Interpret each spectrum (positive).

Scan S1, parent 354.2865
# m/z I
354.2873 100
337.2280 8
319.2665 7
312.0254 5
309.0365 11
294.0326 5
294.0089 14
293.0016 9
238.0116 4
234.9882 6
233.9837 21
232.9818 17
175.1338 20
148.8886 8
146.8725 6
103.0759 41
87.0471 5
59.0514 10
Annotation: Ion C17H40NO6+, likely [M+NH4]+ of C17H36O6; structure open. Retention 19.9 min.

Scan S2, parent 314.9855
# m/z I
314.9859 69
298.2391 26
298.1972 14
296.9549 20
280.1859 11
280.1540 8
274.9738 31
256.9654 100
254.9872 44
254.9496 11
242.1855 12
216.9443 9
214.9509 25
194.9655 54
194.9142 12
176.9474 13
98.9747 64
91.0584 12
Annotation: Likely inorganic or metal-containing ion. (p = 0.65). Retention 18.5 min.

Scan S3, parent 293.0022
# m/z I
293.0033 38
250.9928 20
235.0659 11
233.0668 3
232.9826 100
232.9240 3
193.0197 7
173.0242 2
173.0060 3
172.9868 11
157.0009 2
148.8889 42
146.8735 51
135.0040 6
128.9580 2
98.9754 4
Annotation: Likely inorganic or metal-containing ion. (p = 0.80). Retention 17.6 min.

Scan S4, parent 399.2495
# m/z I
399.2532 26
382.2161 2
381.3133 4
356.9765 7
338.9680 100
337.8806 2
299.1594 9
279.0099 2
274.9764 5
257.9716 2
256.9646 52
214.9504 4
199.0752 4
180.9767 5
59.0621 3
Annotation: Ion formula probably C18H40O7P+. Some main peaks are unassigned, so the spectrum may be mixed. Retention 19.9 min.

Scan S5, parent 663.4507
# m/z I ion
663.4530 100 C42H64O4P+ precursor
607.3872 29
605.4638 2
605.0715 2
605.0585 2
603.2643 5
603.1812 2
587.0698 2
551.3273 30 C34H48O4P+
495.2668 28 C30H40O4P+
469.3190 3
469.2071 2
439.2043 11 C26H32O4P+
383.1422 2 C22H24O4P+
369.3584 2
327.0862 2
259.0656 2
251.0303 2
Annotation: Ion formula probably C42H64O4P+. The call may need more than this one scan. (p = 0.61). Retention 17.6 min.
Possible structures for C42H63O4P [M+H]+ (probability): Tris(2,4-di-tert-butylphenyl)phosphate, CC(C)(C)c1ccc(OP(=O)(Oc2ccc(C(C)(C)C)cc2C(C)(C)C)Oc2ccc(C(C)(C)C)cc2C(C)(C)C)c(C(C)(C)C)c1: 10%; tris[4-(2,4,4-trimethylpentan-2-yl)phenyl] phosphate, CC(C)(C)CC(C)(C)c1ccc(OP(=O)(Oc2ccc(C(C)(C)CC(C)(C)C)cc2)Oc2ccc(C(C)(C)CC(C)(C)C)cc2)cc1: 3%; tris(4-octylphenyl) phosphate, CCCCCCCCc1ccc(OP(=O)(Oc2ccc(CCCCCCCC)cc2)Oc2ccc(CCCCCCCC)cc2)cc1: 3%; other: 84%

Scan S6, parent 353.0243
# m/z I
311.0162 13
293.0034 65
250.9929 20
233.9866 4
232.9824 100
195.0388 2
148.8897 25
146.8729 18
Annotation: Mass differences fit C2H2O to 311.0162, C2H4O2 to 293.0034. Ranked ion formulas (unconfirmed): C9H15NaO11P+ (score 0.31, explains 70%). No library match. Retention 18.0 min.

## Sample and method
Species: Homo sapiens
Treatment: electroconvulsive therapy
Clinical group: treatment-resistant depression
Time: baseline before first ECT
Method: QTOF positive mode
Material: blood plasma
Study: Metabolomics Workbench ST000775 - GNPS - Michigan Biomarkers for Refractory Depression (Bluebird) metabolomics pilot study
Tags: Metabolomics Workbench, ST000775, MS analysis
